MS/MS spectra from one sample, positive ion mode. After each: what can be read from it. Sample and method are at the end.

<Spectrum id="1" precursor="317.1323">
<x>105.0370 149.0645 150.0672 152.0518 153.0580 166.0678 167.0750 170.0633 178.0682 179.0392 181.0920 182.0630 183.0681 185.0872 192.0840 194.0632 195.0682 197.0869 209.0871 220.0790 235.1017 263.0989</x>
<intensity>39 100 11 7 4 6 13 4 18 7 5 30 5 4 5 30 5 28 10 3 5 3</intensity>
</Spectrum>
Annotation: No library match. Candidate ion formulas, none certain: C17H21N2O2S+ 0.43. Elutes at 152 s.

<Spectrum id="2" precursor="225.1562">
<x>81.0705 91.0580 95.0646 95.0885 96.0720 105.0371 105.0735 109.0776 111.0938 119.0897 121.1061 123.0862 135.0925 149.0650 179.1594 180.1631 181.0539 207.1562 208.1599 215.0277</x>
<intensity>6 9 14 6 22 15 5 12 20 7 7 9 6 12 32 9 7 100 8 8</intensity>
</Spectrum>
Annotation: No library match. No formula scored well. Elutes at 164 s.

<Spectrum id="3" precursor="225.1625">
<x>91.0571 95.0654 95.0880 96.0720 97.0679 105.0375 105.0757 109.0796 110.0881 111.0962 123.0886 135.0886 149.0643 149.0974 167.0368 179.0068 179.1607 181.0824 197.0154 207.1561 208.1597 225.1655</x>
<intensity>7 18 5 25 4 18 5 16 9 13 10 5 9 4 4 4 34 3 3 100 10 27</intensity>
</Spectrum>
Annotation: Ion formula probably C12H21N2O2+. A better scan would help confirm this. Much of the strong signal is not assigned to this ion. Elutes at 165 s.

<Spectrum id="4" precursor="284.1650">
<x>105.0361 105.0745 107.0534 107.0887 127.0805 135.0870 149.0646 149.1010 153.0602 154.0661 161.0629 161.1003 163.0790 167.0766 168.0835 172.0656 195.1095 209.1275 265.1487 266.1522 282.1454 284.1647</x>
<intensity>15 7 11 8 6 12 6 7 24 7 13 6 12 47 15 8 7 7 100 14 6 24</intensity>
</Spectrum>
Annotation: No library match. Candidate ion formulas, none certain: C10H26N3O4S+ 0.38; C15H26NO2S+ 0.09. Elutes at 167 s.

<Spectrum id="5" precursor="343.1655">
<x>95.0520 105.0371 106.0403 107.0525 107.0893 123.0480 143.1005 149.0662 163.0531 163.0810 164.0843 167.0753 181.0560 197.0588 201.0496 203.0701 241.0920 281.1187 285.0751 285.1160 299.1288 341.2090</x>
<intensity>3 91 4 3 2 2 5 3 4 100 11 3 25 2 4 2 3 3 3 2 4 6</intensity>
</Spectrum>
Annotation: Ion formula probably C19H23N2O4+. A better scan would help confirm this. Much of the strong signal is not assigned to this ion. Elutes at 172 s.

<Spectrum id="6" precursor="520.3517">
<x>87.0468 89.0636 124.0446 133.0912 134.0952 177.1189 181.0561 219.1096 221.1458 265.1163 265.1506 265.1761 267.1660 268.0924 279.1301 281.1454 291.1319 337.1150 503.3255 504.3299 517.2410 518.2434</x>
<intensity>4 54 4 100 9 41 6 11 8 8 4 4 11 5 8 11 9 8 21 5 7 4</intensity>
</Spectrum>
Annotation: Ion formula probably C26H50NO9+. The call may need more than this one scan. Much of the strong signal is not assigned to this ion. Elutes at 191 s.

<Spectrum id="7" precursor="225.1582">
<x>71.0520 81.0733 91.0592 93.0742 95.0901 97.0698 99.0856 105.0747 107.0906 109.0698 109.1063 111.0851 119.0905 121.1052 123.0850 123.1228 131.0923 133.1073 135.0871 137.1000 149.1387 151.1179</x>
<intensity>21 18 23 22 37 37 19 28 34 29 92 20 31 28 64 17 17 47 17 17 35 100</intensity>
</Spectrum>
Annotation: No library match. No formula scored well. By mass alone: 149.1387 C5H17N4O+. Elutes at 199 s.

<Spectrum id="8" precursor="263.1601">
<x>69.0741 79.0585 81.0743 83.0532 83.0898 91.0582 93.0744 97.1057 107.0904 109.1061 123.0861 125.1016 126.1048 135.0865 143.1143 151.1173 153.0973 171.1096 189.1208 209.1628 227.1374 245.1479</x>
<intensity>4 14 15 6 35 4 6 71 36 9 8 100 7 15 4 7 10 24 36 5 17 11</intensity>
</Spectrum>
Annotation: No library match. No formula scored well. Precursor loses H2O to 245.1479, 2 H2O to 227.1374. Elutes at 206 s.

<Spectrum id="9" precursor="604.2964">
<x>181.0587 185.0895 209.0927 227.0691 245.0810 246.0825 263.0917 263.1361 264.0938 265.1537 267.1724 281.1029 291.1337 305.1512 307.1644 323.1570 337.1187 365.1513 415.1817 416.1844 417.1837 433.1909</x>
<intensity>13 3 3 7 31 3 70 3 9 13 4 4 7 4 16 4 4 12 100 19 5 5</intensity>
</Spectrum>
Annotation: Ion formula probably C26H46N5O9S+. Another ion of the same compound would help confirm this. Elutes at 213 s.

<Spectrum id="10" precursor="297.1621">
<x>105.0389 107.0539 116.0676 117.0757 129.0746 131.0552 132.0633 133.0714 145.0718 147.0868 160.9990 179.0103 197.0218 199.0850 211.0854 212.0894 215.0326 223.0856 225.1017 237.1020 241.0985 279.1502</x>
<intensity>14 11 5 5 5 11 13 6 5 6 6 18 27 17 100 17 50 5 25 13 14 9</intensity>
<ann>"" "" "" "" "" "" "" "" "" "" "" "" "" "C12H11N2O+ (C6H10O lost)" "C13H11N2O+ (C5H10O lost)" "" "" "C14H11N2O+ (C4H10O lost)" "C14H13N2O+ (C4H8O lost)" "C15H13N2O+ (C3H8O lost)" "C14H13N2O2+ (C4H8 lost)" "C18H19N2O+ (H2O lost)"</ann>
</Spectrum>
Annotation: Ion formula probably C18H21N2O2+. A better scan would help confirm this. Elutes at 233 s.

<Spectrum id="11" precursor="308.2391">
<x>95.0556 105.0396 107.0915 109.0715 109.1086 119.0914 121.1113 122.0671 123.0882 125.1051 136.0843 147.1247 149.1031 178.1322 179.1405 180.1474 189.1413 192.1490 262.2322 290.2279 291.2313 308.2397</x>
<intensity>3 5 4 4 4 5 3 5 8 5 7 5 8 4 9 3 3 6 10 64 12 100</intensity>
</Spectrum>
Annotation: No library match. No formula scored well. Precursor loses H2O to 290.2279, CH2O2 to 262.2322. By mass alone: 147.1247 C5H15N4O+. Elutes at 255 s.

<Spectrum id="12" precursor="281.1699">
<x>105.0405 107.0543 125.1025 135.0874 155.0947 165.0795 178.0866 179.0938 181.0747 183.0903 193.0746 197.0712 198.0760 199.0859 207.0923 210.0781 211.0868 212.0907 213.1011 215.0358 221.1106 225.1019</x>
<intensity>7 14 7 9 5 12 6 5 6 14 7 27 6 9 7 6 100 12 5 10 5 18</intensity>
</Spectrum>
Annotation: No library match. Candidate ion formulas, none certain: C11H25N2O6+ 0.12; C16H26O2P+ 0.12. Elutes at 256 s.

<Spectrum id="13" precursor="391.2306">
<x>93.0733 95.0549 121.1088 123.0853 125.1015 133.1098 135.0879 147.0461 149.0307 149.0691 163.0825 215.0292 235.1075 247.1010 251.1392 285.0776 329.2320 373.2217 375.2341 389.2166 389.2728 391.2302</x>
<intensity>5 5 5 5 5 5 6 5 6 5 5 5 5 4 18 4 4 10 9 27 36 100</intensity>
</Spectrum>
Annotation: Ion formula probably C19H35O8+. A better scan would help confirm this. Elutes at 257 s.

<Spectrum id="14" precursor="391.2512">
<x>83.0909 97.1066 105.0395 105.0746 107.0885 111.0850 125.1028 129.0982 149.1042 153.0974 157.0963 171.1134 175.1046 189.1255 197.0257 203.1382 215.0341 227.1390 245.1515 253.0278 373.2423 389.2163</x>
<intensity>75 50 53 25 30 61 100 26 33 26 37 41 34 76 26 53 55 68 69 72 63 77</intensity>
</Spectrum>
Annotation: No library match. No formula scored well. Precursor loses H2O to 373.2423. Elutes at 266 s.

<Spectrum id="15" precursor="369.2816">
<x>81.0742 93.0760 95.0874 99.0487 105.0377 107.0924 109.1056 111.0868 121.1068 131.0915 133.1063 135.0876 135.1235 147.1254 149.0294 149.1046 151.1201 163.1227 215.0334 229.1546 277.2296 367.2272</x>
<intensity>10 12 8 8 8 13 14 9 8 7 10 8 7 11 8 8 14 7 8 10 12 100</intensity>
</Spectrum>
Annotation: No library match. No formula scored well. By mass alone: 147.1254 C5H15N4O+, 95.0874 C7H11+. Elutes at 269 s.

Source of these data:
Source: Homo sapiens
MS platform: maXis
Preparation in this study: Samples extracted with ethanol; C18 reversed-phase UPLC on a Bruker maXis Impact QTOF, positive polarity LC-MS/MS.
Method: C18 RP-UPLC maXis Impact positive mode
Clinical group: healthy late preterm infant
Material: oral cavity swab
Tags: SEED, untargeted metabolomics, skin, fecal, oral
